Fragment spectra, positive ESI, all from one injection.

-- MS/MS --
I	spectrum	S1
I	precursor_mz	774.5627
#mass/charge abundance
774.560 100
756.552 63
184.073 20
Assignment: Likely the lipid PC 34:2;O (C42H80NO9P, [M+H]+). This scan alone may not settle the call. Eluted at 261 s.
Annotated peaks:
774.560: C42H81NO9P+ precursor
756.552: C42H79NO8P+ (H2O lost)
184.073: C5H15NO4P+

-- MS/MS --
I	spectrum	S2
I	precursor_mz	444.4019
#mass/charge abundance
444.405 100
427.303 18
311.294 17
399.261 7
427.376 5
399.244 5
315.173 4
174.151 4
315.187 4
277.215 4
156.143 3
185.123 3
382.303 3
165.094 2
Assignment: Tentative composition C26H54NO4+. This scan alone may not settle the call. Eluted at 264 s.

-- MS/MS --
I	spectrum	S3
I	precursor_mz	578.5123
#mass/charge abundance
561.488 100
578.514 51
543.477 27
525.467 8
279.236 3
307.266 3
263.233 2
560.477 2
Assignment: Ion C36H68NO4+, likely [M+NH4]+ of C36H64O4; structure open. Likely class: Fatty Acyls. Eluted at 265 s.
Annotated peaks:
578.514: C36H68NO4+ precursor
561.488: C36H65O4+ (NH3 lost)
543.477: C36H63O3+ (H2O + NH3 lost)
525.467: C36H61O2+ (2 H2O + NH3 lost)
Candidates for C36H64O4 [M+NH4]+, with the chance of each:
CCCCCCC1C=CC(CCCCCCCC(=O)O)C(C=CCCCCCCCC(=O)O)C1CCCCCC, p=30%
CCCCCC=CCC1C(CCCCCC)C=CC(CCCCCCCC(=O)O)C1CCCCCCCC(=O)O, p=13%
CCCCCC1C=CC(CCCCCCCCC(=O)O)C(C=CCCCCCCCCC(=O)O)C1CCCCC, p=9%
not listed, p=48%

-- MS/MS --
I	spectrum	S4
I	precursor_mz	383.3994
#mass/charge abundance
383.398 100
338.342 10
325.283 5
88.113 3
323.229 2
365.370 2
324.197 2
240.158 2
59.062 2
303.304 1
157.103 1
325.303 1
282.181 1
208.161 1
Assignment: Tentative composition C24H51N2O+. Eluted at 268 s.

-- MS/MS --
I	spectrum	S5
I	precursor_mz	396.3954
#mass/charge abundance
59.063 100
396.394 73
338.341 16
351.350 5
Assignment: Tentative composition C24H50N3O+. This ion alone may not settle the call. Some main peaks are unassigned, so the spectrum may be mixed. Eluted at 268 s.

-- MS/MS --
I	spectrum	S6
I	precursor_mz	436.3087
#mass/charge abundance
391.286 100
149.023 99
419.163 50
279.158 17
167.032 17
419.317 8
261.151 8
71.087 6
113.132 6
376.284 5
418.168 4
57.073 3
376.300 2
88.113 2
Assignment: Neutral losses: CH3NO to 391.286. By mass alone: 113.132 C8H17+. Formula: undetermined. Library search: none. Eluted at 270 s.

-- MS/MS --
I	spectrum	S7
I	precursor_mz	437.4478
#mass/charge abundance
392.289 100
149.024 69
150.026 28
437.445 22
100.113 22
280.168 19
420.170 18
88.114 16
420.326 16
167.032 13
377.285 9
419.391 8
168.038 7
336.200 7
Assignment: Tentative composition C28H57N2O+. This scan alone may not settle the call. Eluted at 270 s.

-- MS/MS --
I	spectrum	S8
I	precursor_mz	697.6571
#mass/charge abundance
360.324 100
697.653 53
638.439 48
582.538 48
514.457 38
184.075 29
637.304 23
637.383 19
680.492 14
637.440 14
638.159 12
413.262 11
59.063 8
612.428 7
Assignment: The ion is C44H86N2NaO2+. This scan alone may not settle the call. Eluted at 271 s.
Annotated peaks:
697.653: C44H86N2NaO2+ precursor
514.457: C32H61NNaO2+
360.324: C22H43NNaO+

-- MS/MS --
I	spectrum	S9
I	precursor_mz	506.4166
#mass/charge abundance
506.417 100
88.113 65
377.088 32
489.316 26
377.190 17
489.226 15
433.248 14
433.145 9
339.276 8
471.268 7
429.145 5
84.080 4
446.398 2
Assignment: By mass alone: 88.113 C5H14N+, 84.080 C5H10N+. Formula: undetermined. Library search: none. Eluted at 277 s.

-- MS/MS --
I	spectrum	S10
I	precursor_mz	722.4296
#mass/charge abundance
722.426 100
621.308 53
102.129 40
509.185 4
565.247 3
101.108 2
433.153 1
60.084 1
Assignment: By mass alone: 102.129 C6H16N+. Tentative formulas, best first: C35H64NO14+, score 0.22. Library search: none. Eluted at 278 s.

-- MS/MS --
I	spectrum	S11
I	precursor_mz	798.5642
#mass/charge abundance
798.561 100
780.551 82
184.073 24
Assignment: Ion C44H81NO9P+, likely [M+H]+ of C44H80NO9P; structure open. Likely class: Glycerophospholipids. Eluted at 279 s.
Annotated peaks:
798.561: C44H81NO9P+ precursor
780.551: C44H79NO8P+ (H2O lost)
184.073: C5H15NO4P+

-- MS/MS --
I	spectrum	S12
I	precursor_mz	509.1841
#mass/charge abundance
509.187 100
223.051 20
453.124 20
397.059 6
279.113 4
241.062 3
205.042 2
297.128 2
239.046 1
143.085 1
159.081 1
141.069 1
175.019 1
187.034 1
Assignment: Reads as metal adduct ion. Eluted at 282 s.

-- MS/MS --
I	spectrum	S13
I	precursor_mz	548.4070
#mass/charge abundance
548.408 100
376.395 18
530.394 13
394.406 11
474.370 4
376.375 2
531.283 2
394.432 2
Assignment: Tentative formulas, best first: C31H54N3O5+, score 0.24; C34H55NNaO3+, score 0.08. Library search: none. Eluted at 282 s.

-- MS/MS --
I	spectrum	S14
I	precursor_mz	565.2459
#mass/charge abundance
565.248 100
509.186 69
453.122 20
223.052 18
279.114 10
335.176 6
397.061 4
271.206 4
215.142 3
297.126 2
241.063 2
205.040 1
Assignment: Tentative composition C29H43O7P2+. Eluted at 282 s.
Annotated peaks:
565.248: C29H43O7P2+ precursor
509.186: C25H35O7P2+ (C4H8 lost)
453.122: C21H27O7P2+
397.061: C17H19O7P2+
271.206: C19H27O+
223.052: C11H12O3P+

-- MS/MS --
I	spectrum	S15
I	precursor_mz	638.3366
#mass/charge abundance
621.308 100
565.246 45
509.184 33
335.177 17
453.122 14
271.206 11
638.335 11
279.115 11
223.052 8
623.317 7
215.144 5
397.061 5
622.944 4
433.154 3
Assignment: Tentative composition C33H54NO7P2+. Eluted at 283 s.
Annotated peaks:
638.335: C33H54NO7P2+ precursor
621.308: C33H51O7P2+ (NH3 lost)
565.246: C29H43O7P2+ (C4H11N lost)
509.184: C25H35O7P2+
453.122: C21H27O7P2+
397.061: C17H19O7P2+
271.206: C19H27O+
223.052: C11H12O3P+
215.144: C15H19O+
Candidates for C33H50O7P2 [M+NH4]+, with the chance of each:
CC(C)(C)c1ccc(OP2OCC3(CO2)COP(=O)(Oc2ccc(C(C)(C)C)cc2C(C)(C)C)OC3)c(C(C)(C)C)c1, p=39%
not listed, p=61%

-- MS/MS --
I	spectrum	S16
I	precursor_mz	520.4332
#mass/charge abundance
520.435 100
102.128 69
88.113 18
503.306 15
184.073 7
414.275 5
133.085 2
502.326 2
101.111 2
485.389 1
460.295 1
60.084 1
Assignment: By mass alone: 102.128 C6H16N+, 88.113 C5H14N+. Tentative formulas, best first: C32H58NO4+, score 0.17. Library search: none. Eluted at 291 s.

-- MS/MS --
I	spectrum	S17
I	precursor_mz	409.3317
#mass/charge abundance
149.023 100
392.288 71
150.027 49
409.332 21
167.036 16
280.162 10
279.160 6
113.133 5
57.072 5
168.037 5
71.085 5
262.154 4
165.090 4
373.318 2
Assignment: Tentative composition C25H45O4+. This scan alone may not settle the call. Eluted at 294 s.

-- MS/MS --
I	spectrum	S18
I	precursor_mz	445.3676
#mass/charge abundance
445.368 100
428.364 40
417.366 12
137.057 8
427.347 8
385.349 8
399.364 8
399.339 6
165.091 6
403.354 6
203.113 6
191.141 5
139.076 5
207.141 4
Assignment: Tentative composition C29H49O3+. Eluted at 295 s.
Annotated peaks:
445.368: C29H49O3+ precursor
428.364: C29H48O2+•
399.364: C28H47O+ (CH2O2 lost)
385.349: C27H45O+ (C2H4O2 lost)
165.091: C10H13O2+
139.076: C8H11O2+

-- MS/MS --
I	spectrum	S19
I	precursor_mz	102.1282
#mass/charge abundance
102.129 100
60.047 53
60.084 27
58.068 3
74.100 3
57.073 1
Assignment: Tentative composition C6H16N+. Eluted at 297 s.

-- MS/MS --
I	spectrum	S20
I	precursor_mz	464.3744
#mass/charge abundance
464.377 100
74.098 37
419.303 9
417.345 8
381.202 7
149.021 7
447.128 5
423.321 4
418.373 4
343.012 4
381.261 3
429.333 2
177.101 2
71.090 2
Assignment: Tentative composition C28H50NO4+. This scan alone may not settle the call. Eluted at 298 s.

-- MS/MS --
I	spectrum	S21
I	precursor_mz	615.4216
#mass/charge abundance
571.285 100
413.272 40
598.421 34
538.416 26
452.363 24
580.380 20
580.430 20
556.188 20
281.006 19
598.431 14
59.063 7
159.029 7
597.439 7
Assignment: The ion is C35H60NaO7+. This ion alone may not settle the call. Eluted at 299 s.

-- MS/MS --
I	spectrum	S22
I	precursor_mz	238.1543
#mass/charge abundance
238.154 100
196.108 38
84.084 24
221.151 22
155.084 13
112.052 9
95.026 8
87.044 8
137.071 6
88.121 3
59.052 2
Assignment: Tentative composition C12H20N3O2+. This scan alone may not settle the call. Eluted at 300 s.

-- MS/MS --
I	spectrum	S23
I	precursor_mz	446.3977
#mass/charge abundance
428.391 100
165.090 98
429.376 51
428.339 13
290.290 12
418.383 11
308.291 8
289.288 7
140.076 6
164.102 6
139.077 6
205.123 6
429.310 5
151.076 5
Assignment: Tentative composition C29H52NO2+. This ion alone may not settle the call. Eluted at 300 s.
Annotated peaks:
429.376: C29H49O2+ (NH3 lost)
428.391: C29H50NO+ (H2O lost)
418.383: C28H50O2+•
289.288: C21H37+
205.123: C13H17O2+
151.076: C9H11O2+

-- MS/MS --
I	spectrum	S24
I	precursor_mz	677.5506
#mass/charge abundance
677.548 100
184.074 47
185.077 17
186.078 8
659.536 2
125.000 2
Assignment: Likely the lipid SM 32:1;O2 (C37H75N2O6P, [M+H]+). The selected precursor is its M+2 isotope peak. Eluted at 303 s.

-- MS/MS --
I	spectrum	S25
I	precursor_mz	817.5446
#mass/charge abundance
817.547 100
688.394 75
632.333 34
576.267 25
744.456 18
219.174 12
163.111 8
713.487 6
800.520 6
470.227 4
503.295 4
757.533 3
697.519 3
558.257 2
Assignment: Tentative composition C48H73N4O7+. This scan alone may not settle the call. Eluted at 304 s.
Annotated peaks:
817.547: C48H73N4O7+ precursor
800.520: C48H70N3O7+ (NH3 lost)
757.533: C46H69N4O5+ (C2H4O2 lost)
744.456: C44H62N3O7+ (C4H11N lost)
688.394: C40H54N3O7+
632.333: C36H46N3O7+
503.295: C31H39N2O4+
470.227: C25H32N3O6+
219.174: C15H23O+

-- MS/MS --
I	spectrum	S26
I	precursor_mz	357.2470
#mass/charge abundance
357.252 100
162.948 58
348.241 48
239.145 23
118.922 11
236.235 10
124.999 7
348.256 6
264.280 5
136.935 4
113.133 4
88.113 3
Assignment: By mass alone: 113.133 C8H17+, 88.113 C5H14N+. Formula: undetermined. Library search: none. Eluted at 305 s.

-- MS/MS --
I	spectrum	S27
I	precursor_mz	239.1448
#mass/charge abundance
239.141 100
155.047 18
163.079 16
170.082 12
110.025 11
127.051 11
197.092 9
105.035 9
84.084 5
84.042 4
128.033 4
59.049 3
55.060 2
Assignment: By mass alone: 59.049 C3H7O+. Formula: undetermined. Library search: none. Eluted at 310 s.

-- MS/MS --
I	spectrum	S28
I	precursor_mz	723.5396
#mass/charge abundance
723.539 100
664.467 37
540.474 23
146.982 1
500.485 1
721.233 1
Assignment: A weak lead: SM 34:2;O2, C39H77N2O6P, [M+Na]+. Eluted at 311 s.
Annotated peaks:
723.539: C39H77N2NaO6P+ precursor
664.467: C36H68NNaO6P+ (C3H9N lost)
540.474: C34H63NNaO2+

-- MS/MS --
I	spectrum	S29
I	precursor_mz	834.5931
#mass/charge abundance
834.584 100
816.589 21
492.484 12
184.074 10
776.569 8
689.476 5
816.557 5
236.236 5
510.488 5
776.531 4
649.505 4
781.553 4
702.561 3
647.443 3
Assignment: Neutral losses: H2O to 816.589, C12H20O10 to 510.488. Formula: undetermined. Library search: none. Eluted at 312 s.

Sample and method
Source: Homo sapiens
Clinical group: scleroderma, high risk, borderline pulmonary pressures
Material: plasma
Treatment: peak exercise
Method: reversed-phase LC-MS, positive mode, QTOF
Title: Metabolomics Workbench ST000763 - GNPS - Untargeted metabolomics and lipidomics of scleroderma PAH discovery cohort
